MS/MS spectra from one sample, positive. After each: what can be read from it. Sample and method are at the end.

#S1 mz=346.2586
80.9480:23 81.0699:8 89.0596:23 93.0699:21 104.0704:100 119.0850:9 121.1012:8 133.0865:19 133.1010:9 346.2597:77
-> Tentative composition C18H36NO5+. Retention time: 173 s.
Fragment ions: 346.2597 precursor; 133.1010 C10H13+; 121.1012 C9H13+; 119.0850 C9H11+; 104.0704 C4H10NO2+; 93.0699 C7H9+; 81.0699 C6H9+

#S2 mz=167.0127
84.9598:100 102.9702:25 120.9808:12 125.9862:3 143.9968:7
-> Likely inorganic or metal-containing ion. Retention time: 190 s.

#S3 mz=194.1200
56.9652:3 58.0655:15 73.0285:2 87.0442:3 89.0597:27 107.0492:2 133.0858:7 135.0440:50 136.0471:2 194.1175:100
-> C11H16NO2+; most likely C11H15NO2 as [M+H]+. No structure assigned. Retention time: 188 s.
Fragment ions: 194.1175 precursor; 135.0440 C8H7O2+; 107.0492 C7H7O+; 87.0442 C4H7O2+; 73.0285 C3H5O2+; 58.0655 C3H8N+
Candidates for C11H15NO2 [M+H]+, with the chance of each: Butyl 4-aminobenzoate, CCCCOC(=O)c1ccc(N)cc1 0.20; pentyl pyridine-4-carboxylate, CCCCCOC(=O)c1ccncc1 0.04; none of these 0.76

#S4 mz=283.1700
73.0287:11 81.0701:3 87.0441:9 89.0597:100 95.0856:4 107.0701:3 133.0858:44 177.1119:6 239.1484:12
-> By mass alone: 133.0858 C6H13O3+, 89.0597 C4H9O2+, 87.0441 C4H7O2+, 73.0287 C3H5O2+. No formula scored well. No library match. Retention time: 226 s.

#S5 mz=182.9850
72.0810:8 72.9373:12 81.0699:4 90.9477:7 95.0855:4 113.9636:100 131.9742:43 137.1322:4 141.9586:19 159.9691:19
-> Likely inorganic or metal-containing ion. Retention time: 178 s.

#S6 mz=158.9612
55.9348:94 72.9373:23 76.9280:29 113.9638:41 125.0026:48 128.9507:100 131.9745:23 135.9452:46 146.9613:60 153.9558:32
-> Likely inorganic or metal-containing ion. Retention time: 176 s.

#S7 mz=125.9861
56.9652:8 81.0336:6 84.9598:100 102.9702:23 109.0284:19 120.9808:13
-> Likely calcium adduct ion: CaC3H4NO2+. Retention time: 191 s.

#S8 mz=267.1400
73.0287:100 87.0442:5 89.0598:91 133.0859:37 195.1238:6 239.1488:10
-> By mass alone: 89.0598 C4H9O2+, 73.0287 C3H5O2+. No formula scored well. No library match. Retention time: 205 s.

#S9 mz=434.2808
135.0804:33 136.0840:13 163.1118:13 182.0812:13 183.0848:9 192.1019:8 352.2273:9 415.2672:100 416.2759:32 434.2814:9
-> Tentative composition C25H38NO5+. What was isolated is the M+2 isotope of that ion. Retention time: 214 s.

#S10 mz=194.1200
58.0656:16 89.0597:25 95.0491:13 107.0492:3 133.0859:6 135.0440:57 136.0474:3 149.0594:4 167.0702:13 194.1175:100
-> C11H16NO2+; most likely C11H15NO2 as [M+H]+. No structure assigned. Retention time: 233 s.
Fragment ions: 194.1175 precursor; 149.0594 C9H9O2+; 135.0440 C8H7O2+; 107.0492 C7H7O+; 95.0491 C6H7O+; 58.0656 C3H8N+
Candidates for C11H15NO2 [M+H]+, with the chance of each: Butyl 4-aminobenzoate, CCCCOC(=O)c1ccc(N)cc1 0.20; pentyl pyridine-4-carboxylate, CCCCCOC(=O)c1ccncc1 0.04; none of these 0.76

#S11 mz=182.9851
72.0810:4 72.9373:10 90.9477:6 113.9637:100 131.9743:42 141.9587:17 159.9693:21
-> Likely inorganic or metal-containing ion. Retention time: 206 s.

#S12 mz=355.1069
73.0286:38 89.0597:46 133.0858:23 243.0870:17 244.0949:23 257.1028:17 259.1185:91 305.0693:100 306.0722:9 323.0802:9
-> Tentative composition C14H19N4O5S+. Retention time: 176 s.
Fragment ions: 323.0802 C13H15N4O4S+; 305.0693 C13H13N4O3S+; 259.1185 C13H15N4O2+; 257.1028 C13H13N4O2+; 244.0949 C12H12N4O2+•; 243.0870 C12H11N4O2+; 133.0858 C6H13O3+; 89.0597 C4H9O2+; 73.0286 C3H5O2+

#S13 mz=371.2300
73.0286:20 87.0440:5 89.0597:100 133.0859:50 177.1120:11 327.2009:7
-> [M+H]+ of C16H34O9; probably Octaethylene glycol, OCCOCCOCCOCCOCCOCCOCCOCCO or a near isomer. Retention time: 217 s.
Fragment ions: 327.2009 C14H31O8+; 177.1120 C8H17O4+; 133.0859 C6H13O3+; 89.0597 C4H9O2+; 87.0440 C4H7O2+; 73.0286 C3H5O2+
Candidates for C16H34O9 [M+H]+, with the chance of each: Octaethylene glycol, OCCOCCOCCOCCOCCOCCOCCOCCO 0.46; none of these 0.54

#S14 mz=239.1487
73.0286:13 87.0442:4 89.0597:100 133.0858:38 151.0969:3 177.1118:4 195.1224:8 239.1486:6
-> Likely pentaethylene glycol, OCCOCCOCCOCCOCCO (C10H22O6, [M+H]+). Likely class: Organooxygen compounds. Retention time: 229 s.
Fragment ions: 239.1486 precursor; 195.1224 C8H19O5+; 177.1118 C8H17O4+; 133.0858 C6H13O3+; 89.0597 C4H9O2+; 73.0286 C3H5O2+
Candidates for C10H22O6 [M+H]+, with the chance of each: pentaethylene glycol, OCCOCCOCCOCCOCCO 0.88; none of these 0.12

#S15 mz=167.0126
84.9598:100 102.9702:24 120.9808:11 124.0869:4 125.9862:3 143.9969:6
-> Likely inorganic or metal-containing ion. Retention time: 223 s.

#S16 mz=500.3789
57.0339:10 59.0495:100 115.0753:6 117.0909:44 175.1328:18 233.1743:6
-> Likely PPG (8), CC(O)COC(C)COC(C)COC(C)COC(C)COC(C)COC(C)COC(C)CO (C24H50O9, [M+NH4]+). Retention time: 195 s.
Fragment ions: 233.1743 C12H25O4+; 175.1328 C9H19O3+; 117.0909 C6H13O2+; 115.0753 C6H11O2+; 59.0495 C3H7O+; 57.0339 C3H5O+
Candidates for C24H50O9 [M+NH4]+, with the chance of each: PPG (8), CC(O)COC(C)COC(C)COC(C)COC(C)COC(C)COC(C)COC(C)CO 0.72; CC(O)COC(C)COC(C)COC(C)COCC(C)OCC(C)OCC(C)OCC(C)O 0.06; none of these 0.22

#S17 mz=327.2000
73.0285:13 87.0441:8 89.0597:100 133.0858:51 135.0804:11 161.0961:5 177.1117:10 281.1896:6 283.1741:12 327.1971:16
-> Likely heptaethylene glycol, OCCOCCOCCOCCOCCOCCOCCO (C14H30O8, [M+H]+). Likely class: Organooxygen compounds. Retention time: 174 s.
Fragment ions: 283.1741 C12H27O7+; 177.1117 C8H17O4+; 161.0961 C11H13O+; 135.0804 C9H11O+; 133.0858 C6H13O3+; 89.0597 C4H9O2+; 87.0441 C4H7O2+; 73.0285 C3H5O2+
Candidates for C14H30O8 [M+H]+, with the chance of each: heptaethylene glycol, OCCOCCOCCOCCOCCOCCOCCO 0.71; none of these 0.29

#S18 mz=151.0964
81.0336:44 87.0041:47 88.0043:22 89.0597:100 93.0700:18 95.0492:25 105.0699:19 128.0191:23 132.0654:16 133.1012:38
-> C6H15O4+; most likely C6H14O4 as [M+H]+. No structure assigned. Retention time: 222 s.

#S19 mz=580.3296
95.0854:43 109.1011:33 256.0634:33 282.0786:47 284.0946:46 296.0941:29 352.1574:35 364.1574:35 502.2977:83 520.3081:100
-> Mass differences fit C2H4O2 to 520.3081. Ranked ion formulas (unconfirmed): C31H50NO7S+ (100% of fragment height). Under C31H50NO7S+: fragment formulas: 520.3081 C29H46NO5S+, 502.2977 C29H44NO4S+, 364.1574 C19H26NO4S+, 352.1574 C18H26NO4S+, 296.0941 C14H18NO4S+, 284.0946 C13H18NO4S+, 282.0786 C13H16NO4S+, 256.0634 C11H14NO4S+, 109.1011 C8H13+, 95.0854 C7H11+. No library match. Retention time: 246 s.

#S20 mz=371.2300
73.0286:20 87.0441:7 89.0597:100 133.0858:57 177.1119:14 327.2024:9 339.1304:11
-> [M+H]+ of C16H34O9; probably Octaethylene glycol, OCCOCCOCCOCCOCCOCCOCCOCCO or a near isomer. Retention time: 175 s.
Fragment ions: 327.2024 C14H31O8+; 177.1119 C8H17O4+; 133.0858 C6H13O3+; 89.0597 C4H9O2+; 87.0441 C4H7O2+; 73.0286 C3H5O2+
Candidates for C16H34O9 [M+H]+, with the chance of each: Octaethylene glycol, OCCOCCOCCOCCOCCOCCOCCOCCO 0.46; none of these 0.54

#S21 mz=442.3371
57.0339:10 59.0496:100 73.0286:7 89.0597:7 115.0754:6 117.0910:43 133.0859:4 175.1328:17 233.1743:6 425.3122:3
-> Likely PPG (7), CC(O)COC(C)COC(C)COC(C)COC(C)COC(C)COC(C)CO (C21H44O8, [M+NH4]+). Likely class: Organooxygen compounds. Retention time: 181 s.
Fragment ions: 233.1743 C12H25O4+; 175.1328 C9H19O3+; 133.0859 C6H13O3+; 117.0910 C6H13O2+; 115.0754 C6H11O2+; 89.0597 C4H9O2+; 73.0286 C3H5O2+; 59.0496 C3H7O+; 57.0339 C3H5O+
Candidates for C21H44O8 [M+NH4]+, with the chance of each: PPG (7), CC(O)COC(C)COC(C)COC(C)COC(C)COC(C)COC(C)CO 0.85; CC(O)COCC(C)OCC(C)OCC(C)OCC(C)OCC(C)OCC(C)O 0.03; none of these 0.12

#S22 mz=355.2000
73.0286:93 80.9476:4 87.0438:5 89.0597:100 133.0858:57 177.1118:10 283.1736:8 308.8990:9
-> By mass alone: 89.0597 C4H9O2+, 73.0286 C3H5O2+. Ranked ion formulas (unconfirmed): C17H33NaO4P+ (75% of fragment height). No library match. Retention time: 172 s.

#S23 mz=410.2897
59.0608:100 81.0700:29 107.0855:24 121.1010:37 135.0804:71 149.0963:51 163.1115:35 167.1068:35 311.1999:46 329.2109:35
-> C23H40NO5+; most likely C23H36O5 as [M+NH4]+. No structure assigned. Retention time: 223 s.
Fragment ions: 329.2109 C21H29O3+; 311.1999 C21H27O2+; 167.1068 C10H15O2+; 163.1115 C11H15O+; 149.0963 C10H13O+; 135.0804 C9H11O+; 121.1010 C9H13+; 107.0855 C8H11+; 81.0700 C6H9+

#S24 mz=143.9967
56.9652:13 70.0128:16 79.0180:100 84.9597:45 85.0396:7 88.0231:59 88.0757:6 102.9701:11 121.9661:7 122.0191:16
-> By mass alone: 79.0180 C5H3O+. No formula scored well. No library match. Retention time: 172 s.

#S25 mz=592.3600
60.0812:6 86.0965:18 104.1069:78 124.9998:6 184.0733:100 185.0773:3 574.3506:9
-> Tentative composition C29H55NO9P+. Retention time: 216 s.
Fragment ions: 574.3506 C29H53NO8P+; 184.0733 C5H15NO4P+; 124.9998 C2H6O4P+; 104.1069 C5H14NO+; 86.0965 C5H12N+; 60.0812 C3H10N+

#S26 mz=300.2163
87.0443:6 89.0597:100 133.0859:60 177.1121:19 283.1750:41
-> C16H30NO4+; most likely C16H26O4 as [M+NH4]+. No structure assigned. This scan alone may not settle the call. Retention time: 204 s.
Fragment ions: 87.0443 C4H7O2+

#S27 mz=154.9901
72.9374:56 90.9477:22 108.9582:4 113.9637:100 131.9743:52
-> Likely inorganic or metal-containing ion. Retention time: 205 s.

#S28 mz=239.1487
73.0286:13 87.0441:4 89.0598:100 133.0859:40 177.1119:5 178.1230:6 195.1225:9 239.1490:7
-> Likely pentaethylene glycol, OCCOCCOCCOCCOCCO (C10H22O6, [M+H]+). Likely class: Organooxygen compounds. Retention time: 202 s.
Fragment ions: 239.1490 precursor; 195.1225 C8H19O5+; 177.1119 C8H17O4+; 133.0859 C6H13O3+; 89.0598 C4H9O2+; 73.0286 C3H5O2+
Candidates for C10H22O6 [M+H]+, with the chance of each: pentaethylene glycol, OCCOCCOCCOCCOCCO 0.87; none of these 0.13

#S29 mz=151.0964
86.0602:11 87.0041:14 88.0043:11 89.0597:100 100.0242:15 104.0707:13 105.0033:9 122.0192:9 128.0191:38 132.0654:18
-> C6H15O4+; most likely C6H14O4 as [M+H]+. No structure assigned. Much of the strong signal is not assigned to this ion. Retention time: 173 s.

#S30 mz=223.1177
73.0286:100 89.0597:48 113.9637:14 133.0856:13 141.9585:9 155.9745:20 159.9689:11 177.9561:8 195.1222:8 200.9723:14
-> Tentatively 2-[2-[2-(2-hydroxyethoxy)ethoxy]ethoxy]ethyl formate, O=COCCOCCOCCOCCO (C9H18O6, [M+H]+). Likely class: Carboxylic acids and derivatives. Retention time: 180 s.
Fragment ions: 195.1222 C8H19O5+; 133.0856 C6H13O3+; 89.0597 C4H9O2+; 73.0286 C3H5O2+
Candidates for C9H18O6 [M+H]+, with the chance of each: 2-[2-[2-(2-hydroxyethoxy)ethoxy]ethoxy]ethyl formate, O=COCCOCCOCCOCCO 0.51; none of these 0.49

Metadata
Source given for the study: environmental samples
Acquired on: Q Exactive
Study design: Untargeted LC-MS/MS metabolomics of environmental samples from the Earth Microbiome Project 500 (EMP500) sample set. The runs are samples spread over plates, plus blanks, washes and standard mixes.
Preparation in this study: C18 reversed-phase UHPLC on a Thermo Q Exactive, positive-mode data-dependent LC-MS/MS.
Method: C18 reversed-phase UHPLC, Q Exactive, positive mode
Title: EMP 500 Metabolomics
